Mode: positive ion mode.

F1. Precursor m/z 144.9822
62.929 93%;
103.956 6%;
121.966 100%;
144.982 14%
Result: Reads as inorganic or metal-containing ion. Confidence 0.80. Eluted at 5.4 min. CE 57.

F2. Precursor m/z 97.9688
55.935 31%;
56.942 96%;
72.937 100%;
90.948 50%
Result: Reads as inorganic or metal-containing ion. Confidence 0.80. Eluted at 5.4 min. CE 57.

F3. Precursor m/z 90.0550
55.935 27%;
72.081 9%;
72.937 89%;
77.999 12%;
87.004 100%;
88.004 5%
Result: Ion formula C3H8NO2+; adduct and structure open. Much of the strong signal is not assigned to this ion. Eluted at 5.5 min. CE 57.

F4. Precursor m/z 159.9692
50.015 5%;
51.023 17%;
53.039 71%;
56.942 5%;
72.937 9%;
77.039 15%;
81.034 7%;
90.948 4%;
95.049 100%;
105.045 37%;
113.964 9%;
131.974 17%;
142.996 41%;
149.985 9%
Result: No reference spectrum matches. No formula scored well. Neutral losses: CO to 131.974. Eluted at 5.5 min. CE 57.

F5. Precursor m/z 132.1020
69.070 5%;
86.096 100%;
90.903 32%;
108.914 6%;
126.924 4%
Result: [M+H]+ of C6H13NO2; a weak lead is Leucine, CC(C)CC(N)C(=O)O or something close to it. Class: Carboxylic acids and derivatives. Confidence 0.55. Eluted at 5.5 min. CE 57.
Fragment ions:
  86.096 C5H12N+ (loss of CH2O2)
  69.070 C5H9+ (loss of CH5NO2)
Chance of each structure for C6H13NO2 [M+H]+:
  Leucine, CC(C)CC(N)C(=O)O: 0.55
  Isoleucine, CCC(C)C(N)C(=O)O: 0.10
  something else: 0.35

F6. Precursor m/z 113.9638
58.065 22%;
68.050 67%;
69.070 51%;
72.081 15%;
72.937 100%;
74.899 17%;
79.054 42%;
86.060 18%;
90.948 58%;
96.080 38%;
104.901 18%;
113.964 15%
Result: Likely iron adduct ion: FeC2H4NO+. Confidence 0.97. Eluted at 5.5 min. CE 57.

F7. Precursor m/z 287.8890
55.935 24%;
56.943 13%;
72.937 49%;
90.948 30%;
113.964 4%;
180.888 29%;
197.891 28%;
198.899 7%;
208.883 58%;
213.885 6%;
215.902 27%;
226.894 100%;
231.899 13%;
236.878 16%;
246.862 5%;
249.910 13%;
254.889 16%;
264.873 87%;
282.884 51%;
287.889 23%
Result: Reads as inorganic or metal-containing ion. Confidence 0.80. Eluted at 5.5 min. CE 57.

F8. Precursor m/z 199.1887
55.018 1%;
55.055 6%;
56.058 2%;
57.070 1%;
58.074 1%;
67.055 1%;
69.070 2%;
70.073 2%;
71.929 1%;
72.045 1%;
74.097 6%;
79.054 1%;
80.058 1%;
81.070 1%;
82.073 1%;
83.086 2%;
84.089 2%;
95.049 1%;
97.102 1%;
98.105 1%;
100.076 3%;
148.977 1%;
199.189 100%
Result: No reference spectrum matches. No formula scored well. Fragments with one fitting formula: 74.097 C4H12N+. Eluted at 5.5 min. CE 57.

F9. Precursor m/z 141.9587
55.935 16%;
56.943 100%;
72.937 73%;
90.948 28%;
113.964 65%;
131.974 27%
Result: Reads as inorganic or metal-containing ion. Confidence 0.80. Eluted at 5.5 min. CE 57.

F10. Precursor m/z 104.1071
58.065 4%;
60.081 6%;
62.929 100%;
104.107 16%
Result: Ion formula C5H14NO+; adduct and structure open. Much of the strong signal is not assigned to this ion. The spectrum may be mixed. Eluted at 5.5 min. CE 57.

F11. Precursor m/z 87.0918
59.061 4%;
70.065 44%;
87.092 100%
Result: Likely formula C4H10N2 ([M+H]+, ion C4H11N2+). Confidence 0.84. Eluted at 5.5 min. CE 57.
Fragment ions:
  87.092 C4H11N2+ precursor
  70.065 C4H8N+ (loss of NH3)
  59.061 C2H7N2+ (loss of C2H4)

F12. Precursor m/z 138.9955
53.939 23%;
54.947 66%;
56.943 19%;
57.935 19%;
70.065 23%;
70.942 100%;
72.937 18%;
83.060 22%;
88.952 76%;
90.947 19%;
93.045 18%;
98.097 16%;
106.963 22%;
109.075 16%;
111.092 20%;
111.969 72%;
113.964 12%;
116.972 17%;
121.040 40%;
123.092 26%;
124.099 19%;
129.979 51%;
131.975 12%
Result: Reads as inorganic or metal-containing ion. Confidence 0.80. Eluted at 5.5 min. CE 57.

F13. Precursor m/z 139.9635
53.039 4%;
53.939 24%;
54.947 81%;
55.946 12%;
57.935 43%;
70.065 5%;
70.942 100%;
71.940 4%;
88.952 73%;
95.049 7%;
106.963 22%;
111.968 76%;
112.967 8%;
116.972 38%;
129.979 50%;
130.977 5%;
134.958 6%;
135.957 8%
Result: Reads as inorganic or metal-containing ion. Confidence 0.80. Eluted at 5.5 min. CE 57.

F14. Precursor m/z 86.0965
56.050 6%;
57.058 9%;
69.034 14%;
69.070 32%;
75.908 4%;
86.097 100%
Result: Tentative composition C5H12N+. Confidence 0.88. Eluted at 5.5 min. CE 57.
Fragment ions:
  86.097 C5H12N+ precursor
  69.070 C5H9+ (loss of NH3)
  56.050 C3H6N+ (loss of C2H6)
Chance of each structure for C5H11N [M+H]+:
  pent-1-en-2-amine, C=C(N)CCC: 0.13
  Piperidine, C1CCNCC1: 0.09
  3-methylbutan-2-imine, CC(=N)C(C)C: 0.08
  3-methylbut-1-en-1-amine, CC(C)C=CN: 0.06
  Cyclopentylamine, NC1CCCC1: 0.03
  something else: 0.61

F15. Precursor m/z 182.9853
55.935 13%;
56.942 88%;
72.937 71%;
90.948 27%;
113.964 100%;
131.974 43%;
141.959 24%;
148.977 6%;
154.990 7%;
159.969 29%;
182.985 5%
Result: Reads as inorganic or metal-containing ion. Confidence 0.80. Eluted at 5.5 min. CE 57.

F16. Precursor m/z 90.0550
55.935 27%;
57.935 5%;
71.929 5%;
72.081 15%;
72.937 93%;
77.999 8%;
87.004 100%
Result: Ion formula C3H8NO2+; adduct and structure open. Much of the strong signal is not assigned to this ion. Eluted at 5.5 min. CE 57.

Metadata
Source given for the study: Eggerthella lenta
MS platform: Thermo Q Exactive HF hybrid Orbitrap
Sample: arg group: R; time point: TP4; time: 56; material: Bacterial culture supernatant; chromatography: HILIC; ACQUITY UPLC BEH Amide (150 x 2.1mm,1.7um); strain: 2243
Project: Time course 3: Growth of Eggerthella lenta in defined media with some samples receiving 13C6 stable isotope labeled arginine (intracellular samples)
